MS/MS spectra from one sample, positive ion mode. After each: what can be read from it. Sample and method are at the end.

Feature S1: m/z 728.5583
(184.0725 723) [C5H15NO4P+], (337.2754 417), (339.2949 218), (392.2885 264) [C20H43NO4P+], (587.5409 174) [C39H71O3+ (C2H8NO4P lost)], (589.5538 292) [C39H73O3+ (C2H6NO4P lost)], (685.4332 342), (725.5070 151), (726.5413 283), (728.5585 1000) [C41H79NO7P+ (precursor)]
Call: Tentative composition C41H79NO7P+. Class: Glycerophospholipids. (p = 0.83). Observed at 12.6 min.

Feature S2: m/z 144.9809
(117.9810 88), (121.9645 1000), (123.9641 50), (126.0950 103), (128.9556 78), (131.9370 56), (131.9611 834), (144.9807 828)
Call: Likely inorganic or metal-containing ion. (p = 0.80). Observed at 12.6 min.

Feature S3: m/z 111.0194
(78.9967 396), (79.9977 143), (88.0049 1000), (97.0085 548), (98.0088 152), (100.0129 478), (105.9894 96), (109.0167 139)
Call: Tentative composition C2H8O3P+. A better scan would help confirm this. Some main peaks are unassigned, so the spectrum may be mixed. Observed at 12.6 min.

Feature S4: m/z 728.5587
(184.0720 974) [C5H15NO4P+], (337.2719 402) [C21H37O3+], (339.2863 274) [C21H39O3+], (365.3077 226), (392.2897 189), (587.5358 406) [C39H71O3+ (C2H8NO4P lost)], (589.5525 231) [C39H73O3+ (C2H6NO4P lost)], (685.4296 385), (726.5440 382), (728.5551 1000) [C41H79NO7P+ (precursor)]
Call: Tentative composition C41H79NO7P+. Class: Glycerophospholipids. (p = 0.76). Observed at 12.7 min.

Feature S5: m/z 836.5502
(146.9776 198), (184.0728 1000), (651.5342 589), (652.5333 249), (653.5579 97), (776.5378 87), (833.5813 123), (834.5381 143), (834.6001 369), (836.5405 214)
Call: Ion C46H79NO10P+, likely [M+H]+ of C46H78NO10P; structure open. Observed at 12.7 min.

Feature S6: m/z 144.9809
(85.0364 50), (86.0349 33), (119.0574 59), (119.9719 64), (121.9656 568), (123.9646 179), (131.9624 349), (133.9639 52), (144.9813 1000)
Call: Likely inorganic or metal-containing ion. (p = 0.80). Observed at 12.7 min.

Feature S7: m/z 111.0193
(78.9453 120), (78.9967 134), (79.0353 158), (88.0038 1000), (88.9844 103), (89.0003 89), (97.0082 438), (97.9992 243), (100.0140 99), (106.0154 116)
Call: Tentative composition C2H8O3P+. A better scan would help confirm this. Some main peaks are unassigned, so the spectrum may be mixed. Observed at 12.7 min.

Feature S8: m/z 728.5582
(184.0729 1000) [C5H15NO4P+], (337.2701 290) [C21H37O3+], (339.2875 332) [C21H39O3+], (392.2937 135) [C27H38NO+], (587.5375 129) [C39H71O3+ (C2H8NO4P lost)], (589.5511 150) [C39H73O3+ (C2H6NO4P lost)], (590.5618 113), (685.4350 222), (726.5323 202), (728.5491 452) [C41H79NO7P+ (precursor)]
Call: Tentative composition C41H79NO7P+. Class: Glycerophospholipids. (p = 0.58). Observed at 12.7 min.

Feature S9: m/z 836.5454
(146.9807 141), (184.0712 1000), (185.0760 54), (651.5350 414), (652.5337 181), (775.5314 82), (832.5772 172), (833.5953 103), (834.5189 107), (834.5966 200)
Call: Ion C46H79NO10P+, likely [M+H]+ of C46H78NO10P; structure open. Observed at 12.7 min.

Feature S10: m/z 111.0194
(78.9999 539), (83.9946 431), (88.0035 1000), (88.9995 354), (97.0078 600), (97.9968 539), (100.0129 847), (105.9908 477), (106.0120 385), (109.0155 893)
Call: Tentative composition C2H8O3P+. A better scan would help confirm this. Some main peaks are unassigned, so the spectrum may be mixed. Observed at 12.7 min.

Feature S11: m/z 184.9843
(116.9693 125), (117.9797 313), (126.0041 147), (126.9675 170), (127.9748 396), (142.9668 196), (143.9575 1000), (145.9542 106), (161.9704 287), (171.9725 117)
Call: Likely inorganic or metal-containing ion. (p = 0.80). Observed at 12.8 min.

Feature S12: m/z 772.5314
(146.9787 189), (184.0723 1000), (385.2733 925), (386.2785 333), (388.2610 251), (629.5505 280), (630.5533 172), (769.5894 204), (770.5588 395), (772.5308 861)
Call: Unknown. Observed at 12.8 min.

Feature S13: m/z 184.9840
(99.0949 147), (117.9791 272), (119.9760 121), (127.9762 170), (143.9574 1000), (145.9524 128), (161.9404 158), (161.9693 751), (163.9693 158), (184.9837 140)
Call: Likely inorganic or metal-containing ion. (p = 0.80). Observed at 12.8 min.

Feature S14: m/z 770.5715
(184.0729 535) [C5H15NO4P+], (341.3044 319) [C21H41O3+], (342.3066 160), (627.5306 187) [C41H71O4+ (C2H10NO4P lost)], (629.5480 1000) [C41H73O4+ (C2H8NO4P lost)], (630.5589 518), (631.5568 166), (768.5541 204), (768.5932 315), (770.5672 687) [C43H81NO8P+ (precursor)]
Call: Tentative composition C43H81NO8P+. Class: Glycerophospholipids. (p = 0.90). Observed at 12.9 min.

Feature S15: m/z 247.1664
(107.0565 64), (124.0871 1000) [C6H10N3+ (C6H9N3 lost)], (125.0898 101), (160.9478 45), (165.1127 113) [C8H13N4+ (C4H6N2 lost)], (189.1006 45), (204.9763 71), (206.0803 49), (247.1668 445) [C12H19N6+ (precursor)]
Call: Tentative composition C12H19N6+. A better scan would help confirm this. (p = 0.81). Observed at 13.0 min.

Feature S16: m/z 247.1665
(124.0856 1000) [C6H10N3+ (C6H9N3 lost)], (134.9731 63), (135.9706 59), (148.0868 195) [C8H10N3+ (C4H9N3 lost)], (163.9615 55), (189.1040 69), (247.1658 506) [C12H19N6+ (precursor)]
Call: Tentative composition C12H19N6+. (p = 0.82). Observed at 13.0 min.

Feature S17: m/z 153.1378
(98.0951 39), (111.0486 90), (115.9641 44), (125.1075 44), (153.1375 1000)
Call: Tentative composition C9H17N2+. Observed at 13.0 min.

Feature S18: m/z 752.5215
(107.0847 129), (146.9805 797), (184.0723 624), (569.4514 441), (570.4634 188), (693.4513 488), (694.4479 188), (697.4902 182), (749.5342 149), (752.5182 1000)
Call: Tentative composition C42H75NO8P+. Observed at 13.1 min.

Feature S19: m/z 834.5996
(146.9806 386), (184.0720 736) [C5H15NO4P+], (651.5339 502), (652.5330 259), (653.5480 130), (775.5286 126) [C45H76O8P+ (C3H9N lost)], (830.5505 195), (831.5607 123), (832.5757 218), (834.5974 1000) [C48H85NO8P+ (precursor)]
Call: Likely the lipid PC 40:6 (C48H84NO8P, [M+H]+). A better scan would help confirm this. (p = 0.90). Observed at 13.1 min.

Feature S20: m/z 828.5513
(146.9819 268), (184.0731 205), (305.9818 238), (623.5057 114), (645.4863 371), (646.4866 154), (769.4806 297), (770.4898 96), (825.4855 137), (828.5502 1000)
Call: Tentative composition C46H80NNaO8P+. A better scan would help confirm this. Observed at 13.1 min.

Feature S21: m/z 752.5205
(86.0946 122), (146.9788 373), (184.0723 1000) [C5H15NO4P+], (569.4590 298), (573.4886 111), (693.4412 148) [C39H66O8P+ (C3H9N lost)], (694.4528 126), (697.4674 148), (748.6021 139), (752.5242 952) [C42H75NO8P+ (precursor)]
Call: Tentative composition C42H75NO8P+. Class: Glycerophospholipids. (p = 0.75). Observed at 13.1 min.

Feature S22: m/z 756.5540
(86.0940 51), (146.9812 79), (184.0728 1000) [C5H15NO4P+], (185.0728 51), (573.4858 67) [C37H65O4+ (C5H14NO4P lost)], (753.5295 74), (756.5546 234) [C42H79NO8P+ (precursor)]
Call: Ion C42H79NO8P+, likely [M+H]+ of C42H78NO8P; structure open. Class: Glycerophospholipids. (p = 0.93). Observed at 13.1 min.

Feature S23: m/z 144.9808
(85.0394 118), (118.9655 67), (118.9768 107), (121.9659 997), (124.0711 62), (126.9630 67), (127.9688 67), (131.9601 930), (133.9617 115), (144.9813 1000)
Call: Likely inorganic or metal-containing ion. (p = 0.80). Observed at 13.2 min.

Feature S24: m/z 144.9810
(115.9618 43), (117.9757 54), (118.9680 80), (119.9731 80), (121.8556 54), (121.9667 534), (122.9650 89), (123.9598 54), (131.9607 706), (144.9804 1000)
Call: Likely inorganic or metal-containing ion. (p = 0.80). Observed at 13.2 min.

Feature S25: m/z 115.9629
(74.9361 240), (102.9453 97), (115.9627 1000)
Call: Likely inorganic or metal-containing ion. A better scan would help confirm this. (p = 0.69). Observed at 13.2 min.

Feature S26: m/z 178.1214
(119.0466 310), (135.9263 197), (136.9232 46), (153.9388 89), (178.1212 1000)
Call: Tentative composition C11H16NO+. A better scan would help confirm this. Observed at 13.2 min.

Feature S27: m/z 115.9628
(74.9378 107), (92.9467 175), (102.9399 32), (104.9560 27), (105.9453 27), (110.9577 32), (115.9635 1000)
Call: Likely inorganic or metal-containing ion. (p = 0.80). Observed at 13.2 min.

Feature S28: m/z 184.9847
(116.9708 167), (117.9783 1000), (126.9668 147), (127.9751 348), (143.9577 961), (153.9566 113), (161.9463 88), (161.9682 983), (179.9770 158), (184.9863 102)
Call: Likely inorganic or metal-containing ion. (p = 0.80). Observed at 13.2 min.

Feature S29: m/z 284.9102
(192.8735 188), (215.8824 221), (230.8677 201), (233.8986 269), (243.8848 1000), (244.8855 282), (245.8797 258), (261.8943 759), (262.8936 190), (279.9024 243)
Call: Likely inorganic or metal-containing ion. A better scan would help confirm this. (p = 0.77). Observed at 13.2 min.

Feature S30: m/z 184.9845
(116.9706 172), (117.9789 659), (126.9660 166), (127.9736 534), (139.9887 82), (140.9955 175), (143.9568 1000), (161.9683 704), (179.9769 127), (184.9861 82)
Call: Likely inorganic or metal-containing ion. (p = 0.80). Observed at 13.3 min.

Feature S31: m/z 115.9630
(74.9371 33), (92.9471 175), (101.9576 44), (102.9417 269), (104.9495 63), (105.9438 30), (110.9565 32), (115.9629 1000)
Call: Likely inorganic or metal-containing ion. (p = 0.80). Observed at 13.3 min.

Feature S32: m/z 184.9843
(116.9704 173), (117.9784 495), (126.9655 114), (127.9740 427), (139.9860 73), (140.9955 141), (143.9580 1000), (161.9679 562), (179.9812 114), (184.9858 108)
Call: Likely inorganic or metal-containing ion. (p = 0.80). Observed at 13.3 min.

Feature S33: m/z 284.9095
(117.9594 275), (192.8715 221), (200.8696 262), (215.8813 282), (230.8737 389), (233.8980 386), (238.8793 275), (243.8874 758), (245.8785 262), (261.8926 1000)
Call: Tentative composition C8HN2O4S3+. Some main peaks are unassigned, so the spectrum may be mixed. Observed at 13.3 min.

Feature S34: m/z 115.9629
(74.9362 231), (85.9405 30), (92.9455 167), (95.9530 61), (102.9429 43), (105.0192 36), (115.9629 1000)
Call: Likely inorganic or metal-containing ion. A better scan would help confirm this. (p = 0.67). Observed at 13.3 min.

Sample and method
Sample origin: Mus musculus
Instrument: maXis
Sample: health: autism spectrum disorder model
Data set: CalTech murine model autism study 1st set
